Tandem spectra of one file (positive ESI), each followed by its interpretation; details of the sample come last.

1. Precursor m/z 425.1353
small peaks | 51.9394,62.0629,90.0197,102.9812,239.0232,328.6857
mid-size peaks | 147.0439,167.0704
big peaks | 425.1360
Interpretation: Best ion formula, uncertain: C22H26KO6+. Another ion of the same compound would help confirm this. Eluted at 5.1 min.
Assigned peaks: 147.0439: C9H7O2+ | 167.0704: C9H11O3+ | 425.1360: precursor

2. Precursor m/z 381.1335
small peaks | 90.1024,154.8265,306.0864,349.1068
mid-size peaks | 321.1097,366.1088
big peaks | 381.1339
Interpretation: Best ion formula, uncertain: C22H21O6+. Eluted at 5.1 min.

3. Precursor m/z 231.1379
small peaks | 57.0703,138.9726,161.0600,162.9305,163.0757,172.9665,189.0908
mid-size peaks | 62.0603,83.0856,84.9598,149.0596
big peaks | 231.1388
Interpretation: Likely formula C15H18O2 ([M+H]+, ion C15H19O2+). Eluted at 5.1 min.
Assigned peaks: 57.0703: C4H9+ | 83.0856: C6H11+ | 149.0596: C9H9O2+ (loss of C6H10) | 161.0600: C10H9O2+ (loss of C5H10) | 163.0757: C10H11O2+ (loss of C5H8) | 189.0908: C12H13O2+ (loss of C3H6) | 231.1388: precursor
Ranked candidates for C15H18O2 [M+H]+: Cyclohexyl cinnamate, O=C(C=Cc1ccccc1)OC1CCCCC1, p=0.28 | 6-cyclohexyl-3-methyl-3H-1-benzofuran-2-one, CC1C(=O)Oc2cc(C3CCCCC3)ccc21, p=0.07 | other, p=0.65

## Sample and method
Source given for the study: C57BL/6N
Mass spectrometer: Q Exactive
Study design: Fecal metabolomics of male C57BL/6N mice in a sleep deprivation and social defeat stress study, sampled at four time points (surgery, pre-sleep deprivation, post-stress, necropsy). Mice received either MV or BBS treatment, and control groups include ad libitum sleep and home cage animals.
Material: rodent bedding
Method: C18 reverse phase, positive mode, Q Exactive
Latitude and longitude as deposited: 42.06 N, 87.67 W
Time: necropsy
Extract: methanol-water (1:1)
Study: ONR Primary - Stool
Accession: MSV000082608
